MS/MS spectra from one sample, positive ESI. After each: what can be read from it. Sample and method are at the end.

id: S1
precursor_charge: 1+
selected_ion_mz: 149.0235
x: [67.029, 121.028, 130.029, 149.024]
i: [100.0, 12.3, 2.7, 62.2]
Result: Tentative composition C8H5O3+. Some main peaks are unassigned, so the spectrum may be mixed. Eluted at 3 s.

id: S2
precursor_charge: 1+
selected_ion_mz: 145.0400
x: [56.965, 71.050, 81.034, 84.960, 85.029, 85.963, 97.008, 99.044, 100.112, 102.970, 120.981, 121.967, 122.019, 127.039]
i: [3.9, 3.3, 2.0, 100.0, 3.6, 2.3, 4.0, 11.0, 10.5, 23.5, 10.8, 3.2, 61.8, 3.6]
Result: Not annotated. Eluted at 15 s.

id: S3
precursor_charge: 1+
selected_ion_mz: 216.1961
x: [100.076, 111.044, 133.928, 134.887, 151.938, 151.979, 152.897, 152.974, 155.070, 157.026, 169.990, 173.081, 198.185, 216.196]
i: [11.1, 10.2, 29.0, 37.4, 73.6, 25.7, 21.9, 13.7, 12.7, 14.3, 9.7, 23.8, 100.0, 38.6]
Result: Tentative composition C12H26NO2+. Some main peaks are unassigned, so the spectrum may be mixed. Eluted at 82 s.

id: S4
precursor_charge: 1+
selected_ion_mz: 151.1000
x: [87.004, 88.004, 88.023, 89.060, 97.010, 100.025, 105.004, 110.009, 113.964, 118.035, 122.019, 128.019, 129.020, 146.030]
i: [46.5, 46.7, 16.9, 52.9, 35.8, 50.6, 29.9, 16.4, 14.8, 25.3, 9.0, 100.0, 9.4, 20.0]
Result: No confident match or formula. Eluted at 87 s.

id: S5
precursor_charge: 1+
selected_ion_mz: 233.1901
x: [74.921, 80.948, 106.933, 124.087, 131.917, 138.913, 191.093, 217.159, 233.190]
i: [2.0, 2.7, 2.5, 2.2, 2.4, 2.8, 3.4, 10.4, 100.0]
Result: Likely formula C16H24O ([M+H]+, ion C16H25O+). Eluted at 124 s.

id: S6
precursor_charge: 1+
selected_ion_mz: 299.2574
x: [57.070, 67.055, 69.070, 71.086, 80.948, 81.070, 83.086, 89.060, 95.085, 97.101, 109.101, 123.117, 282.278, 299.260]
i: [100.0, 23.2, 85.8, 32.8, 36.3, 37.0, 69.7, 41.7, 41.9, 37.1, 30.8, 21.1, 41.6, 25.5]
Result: Ion formula C18H35O3+; adduct and structure open. This scan alone may not settle the call. Confidence 0.92. Eluted at 144 s.
Peak formulas, by exact mass: m/z 299.260 C18H35O3+ precursor; m/z 123.117 C9H15+ (loss of C9H20O3); m/z 109.101 C8H13+ (loss of C10H22O3); m/z 97.101 C7H13+; m/z 95.085 C7H11+; m/z 83.086 C6H11+; m/z 81.070 C6H9+; m/z 71.086 C5H11+; m/z 69.070 C5H9+; m/z 67.055 C5H7+; m/z 57.070 C4H9+

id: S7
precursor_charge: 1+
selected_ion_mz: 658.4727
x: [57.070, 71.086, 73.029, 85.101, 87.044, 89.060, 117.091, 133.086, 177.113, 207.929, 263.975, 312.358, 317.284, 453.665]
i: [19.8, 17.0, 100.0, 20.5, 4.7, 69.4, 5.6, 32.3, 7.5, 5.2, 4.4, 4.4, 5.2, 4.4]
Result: Tentative composition C32H68NO12+. Confidence 0.67. Eluted at 147 s.
Peak formulas, by exact mass: m/z 317.284 C22H37O+; m/z 177.113 C8H17O4+; m/z 133.086 C6H13O3+; m/z 117.091 C6H13O2+; m/z 89.060 C4H9O2+; m/z 87.044 C4H7O2+; m/z 85.101 C6H13+; m/z 73.029 C3H5O2+; m/z 71.086 C5H11+; m/z 57.070 C4H9+

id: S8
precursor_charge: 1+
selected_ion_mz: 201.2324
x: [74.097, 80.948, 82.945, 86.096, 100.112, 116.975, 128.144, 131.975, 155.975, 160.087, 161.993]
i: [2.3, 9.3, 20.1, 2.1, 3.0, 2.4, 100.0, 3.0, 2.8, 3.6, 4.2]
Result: Likely formula C12H28N2 ([M+H]+, ion C12H29N2+). Likely class: Organonitrogen compounds. Confidence 0.84. Eluted at 154 s.
Peak formulas, by exact mass: m/z 128.144 C8H18N+ (loss of C4H11N)

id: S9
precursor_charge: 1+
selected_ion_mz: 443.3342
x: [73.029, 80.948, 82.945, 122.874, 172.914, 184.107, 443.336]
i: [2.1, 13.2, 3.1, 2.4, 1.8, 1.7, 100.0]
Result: Ion formula C23H48NaO6+; adduct and structure open. Another ion of the same compound would help confirm this. Eluted at 155 s.

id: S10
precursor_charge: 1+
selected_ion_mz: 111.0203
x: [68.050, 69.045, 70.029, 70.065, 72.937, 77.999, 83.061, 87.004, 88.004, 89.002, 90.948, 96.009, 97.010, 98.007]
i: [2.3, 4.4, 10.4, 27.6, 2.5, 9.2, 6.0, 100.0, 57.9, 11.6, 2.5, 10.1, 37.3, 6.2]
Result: No confident match or formula. Eluted at 159 s.

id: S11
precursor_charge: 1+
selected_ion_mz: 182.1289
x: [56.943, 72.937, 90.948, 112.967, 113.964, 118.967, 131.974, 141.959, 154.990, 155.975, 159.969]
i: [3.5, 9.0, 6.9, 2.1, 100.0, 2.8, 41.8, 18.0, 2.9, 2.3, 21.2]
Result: Ion formula C9H16N3O+; adduct and structure open. Another ion of the same compound would help confirm this. Some main peaks are unassigned, so the spectrum may be mixed. Eluted at 171 s.

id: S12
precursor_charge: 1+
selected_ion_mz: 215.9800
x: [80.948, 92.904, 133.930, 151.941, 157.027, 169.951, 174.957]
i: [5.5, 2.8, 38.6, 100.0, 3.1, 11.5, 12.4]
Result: Likely inorganic or metal-containing ion. Confidence 0.80. Eluted at 180 s.

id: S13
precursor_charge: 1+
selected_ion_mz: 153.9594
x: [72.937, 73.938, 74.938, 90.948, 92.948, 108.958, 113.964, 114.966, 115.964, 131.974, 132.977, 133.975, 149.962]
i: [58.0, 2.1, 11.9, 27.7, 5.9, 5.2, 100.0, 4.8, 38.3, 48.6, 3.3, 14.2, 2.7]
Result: Likely inorganic or metal-containing ion. Confidence 0.80. Eluted at 192 s.

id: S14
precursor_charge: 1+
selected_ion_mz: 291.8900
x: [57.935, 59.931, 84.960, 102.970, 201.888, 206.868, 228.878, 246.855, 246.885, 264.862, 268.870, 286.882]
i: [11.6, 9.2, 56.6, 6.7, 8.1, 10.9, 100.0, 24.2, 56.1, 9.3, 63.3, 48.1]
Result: Likely inorganic or metal-containing ion. Confidence 0.80. Eluted at 198 s.

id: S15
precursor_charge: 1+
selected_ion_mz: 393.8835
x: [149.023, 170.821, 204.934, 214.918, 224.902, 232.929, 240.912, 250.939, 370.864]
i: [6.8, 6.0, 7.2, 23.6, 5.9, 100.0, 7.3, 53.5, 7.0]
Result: Likely inorganic or metal-containing ion. Confidence 0.80. Eluted at 207 s.

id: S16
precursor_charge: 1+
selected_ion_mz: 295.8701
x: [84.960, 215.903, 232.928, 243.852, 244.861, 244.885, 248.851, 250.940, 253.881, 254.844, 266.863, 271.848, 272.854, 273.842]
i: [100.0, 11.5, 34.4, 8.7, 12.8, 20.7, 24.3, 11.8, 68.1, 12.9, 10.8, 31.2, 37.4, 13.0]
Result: Likely inorganic or metal-containing ion. Confidence 0.80. Eluted at 225 s.

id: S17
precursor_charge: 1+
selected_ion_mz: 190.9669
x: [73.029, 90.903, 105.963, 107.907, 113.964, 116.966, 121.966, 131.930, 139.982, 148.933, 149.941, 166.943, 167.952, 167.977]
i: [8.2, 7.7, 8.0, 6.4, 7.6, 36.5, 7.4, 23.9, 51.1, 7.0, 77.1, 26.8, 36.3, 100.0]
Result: Likely inorganic or metal-containing ion. Confidence 0.80. Eluted at 238 s.

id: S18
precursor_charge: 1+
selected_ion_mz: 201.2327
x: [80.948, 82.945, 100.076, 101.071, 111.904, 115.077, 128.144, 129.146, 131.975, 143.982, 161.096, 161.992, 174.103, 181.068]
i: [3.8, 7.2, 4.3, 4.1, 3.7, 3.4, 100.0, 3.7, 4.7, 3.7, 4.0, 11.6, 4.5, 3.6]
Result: Likely formula C12H28N2 ([M+H]+, ion C12H29N2+). Confidence 0.82. Eluted at 337 s.
Peak formulas, by exact mass: m/z 128.144 C8H18N+ (loss of C4H11N)

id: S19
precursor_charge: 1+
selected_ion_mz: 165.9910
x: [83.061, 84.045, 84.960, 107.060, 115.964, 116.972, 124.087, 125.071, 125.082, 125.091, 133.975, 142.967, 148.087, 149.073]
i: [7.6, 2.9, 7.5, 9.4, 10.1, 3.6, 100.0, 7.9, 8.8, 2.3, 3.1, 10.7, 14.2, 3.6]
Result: No annotation. Eluted at 358 s.

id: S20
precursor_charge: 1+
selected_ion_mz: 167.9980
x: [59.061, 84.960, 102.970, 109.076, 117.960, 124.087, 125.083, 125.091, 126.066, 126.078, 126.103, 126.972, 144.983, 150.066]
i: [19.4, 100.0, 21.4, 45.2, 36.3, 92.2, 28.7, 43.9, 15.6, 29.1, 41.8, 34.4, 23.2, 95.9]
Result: Unknown. Eluted at 359 s.

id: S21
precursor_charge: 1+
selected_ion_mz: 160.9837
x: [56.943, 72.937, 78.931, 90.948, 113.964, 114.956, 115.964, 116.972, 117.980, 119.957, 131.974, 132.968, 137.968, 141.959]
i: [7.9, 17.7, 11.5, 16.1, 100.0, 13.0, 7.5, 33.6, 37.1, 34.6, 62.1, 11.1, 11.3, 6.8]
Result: Likely inorganic or metal-containing ion. Confidence 0.80. Eluted at 378 s.

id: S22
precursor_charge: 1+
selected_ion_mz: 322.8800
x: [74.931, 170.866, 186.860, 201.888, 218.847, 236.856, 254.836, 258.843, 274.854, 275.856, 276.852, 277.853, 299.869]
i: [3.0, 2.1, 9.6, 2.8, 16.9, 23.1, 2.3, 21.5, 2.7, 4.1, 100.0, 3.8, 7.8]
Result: Likely inorganic or metal-containing ion. Confidence 0.80. Eluted at 379 s.

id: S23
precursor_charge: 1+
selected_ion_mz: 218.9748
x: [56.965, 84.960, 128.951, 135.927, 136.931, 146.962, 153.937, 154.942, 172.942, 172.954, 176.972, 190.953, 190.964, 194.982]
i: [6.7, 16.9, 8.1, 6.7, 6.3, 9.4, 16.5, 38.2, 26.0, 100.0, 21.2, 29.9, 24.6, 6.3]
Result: Likely inorganic or metal-containing ion. Confidence 0.80. Eluted at 389 s.

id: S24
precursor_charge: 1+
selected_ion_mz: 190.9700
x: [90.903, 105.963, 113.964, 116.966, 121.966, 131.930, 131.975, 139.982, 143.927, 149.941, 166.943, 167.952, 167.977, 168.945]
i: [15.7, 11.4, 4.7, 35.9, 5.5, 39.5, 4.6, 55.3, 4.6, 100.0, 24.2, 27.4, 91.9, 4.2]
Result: Likely inorganic or metal-containing ion. Confidence 0.80. Eluted at 419 s.

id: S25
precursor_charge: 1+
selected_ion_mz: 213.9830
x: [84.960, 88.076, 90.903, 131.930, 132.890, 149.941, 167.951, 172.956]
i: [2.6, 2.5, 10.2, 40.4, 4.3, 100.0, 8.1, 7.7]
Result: Likely inorganic or metal-containing ion. Confidence 0.80. Eluted at 441 s.

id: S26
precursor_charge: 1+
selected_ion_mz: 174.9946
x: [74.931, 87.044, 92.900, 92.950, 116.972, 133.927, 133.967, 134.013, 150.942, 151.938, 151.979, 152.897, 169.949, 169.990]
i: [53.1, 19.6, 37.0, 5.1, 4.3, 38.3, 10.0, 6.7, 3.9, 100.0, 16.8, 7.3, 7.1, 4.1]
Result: Likely inorganic or metal-containing ion. Confidence 0.80. Eluted at 485 s.

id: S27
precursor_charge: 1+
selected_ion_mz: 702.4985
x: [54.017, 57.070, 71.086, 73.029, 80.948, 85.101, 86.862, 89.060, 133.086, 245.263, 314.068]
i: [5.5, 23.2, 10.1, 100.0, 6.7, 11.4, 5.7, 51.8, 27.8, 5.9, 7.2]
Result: Likely formula C34H68O13 ([M+NH4]+, ion C34H72NO13+). Confidence 0.79. Eluted at 547 s.
Ranked candidates for C34H68O13 [M+NH4]+: CCCCCCCCCCOCCOCCOCCOCCOCCOCCOCCOCCOCCOCCOCCOC(C)=O 0.06; CCCCCCCCCCOCCOCCOCCOCCOCCOCCOCCOCCOCCOCCOCCC(=O)OC 0.04; not listed 0.90
Peak formulas, by exact mass: m/z 133.086 C6H13O3+; m/z 89.060 C4H9O2+; m/z 85.101 C6H13+; m/z 73.029 C3H5O2+; m/z 71.086 C5H11+; m/z 57.070 C4H9+

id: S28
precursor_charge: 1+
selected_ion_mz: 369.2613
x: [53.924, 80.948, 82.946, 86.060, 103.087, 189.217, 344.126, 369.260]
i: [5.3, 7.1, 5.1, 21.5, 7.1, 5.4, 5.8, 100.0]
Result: Ion formula C19H38NaO5+; adduct and structure open. Another ion of the same compound would help confirm this. Eluted at 566 s.

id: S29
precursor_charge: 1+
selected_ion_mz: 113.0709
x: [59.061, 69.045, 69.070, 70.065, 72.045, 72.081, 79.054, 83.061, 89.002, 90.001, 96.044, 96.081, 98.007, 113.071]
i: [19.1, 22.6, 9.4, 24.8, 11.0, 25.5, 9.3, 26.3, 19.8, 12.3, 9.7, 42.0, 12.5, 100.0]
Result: Tentative composition C5H9N2O+. Eluted at 582 s.

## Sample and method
Acquired on: Q Exactive
Run type: blank
Method: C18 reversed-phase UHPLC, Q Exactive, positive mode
Title: EMP 500 Metabolomics
Accession: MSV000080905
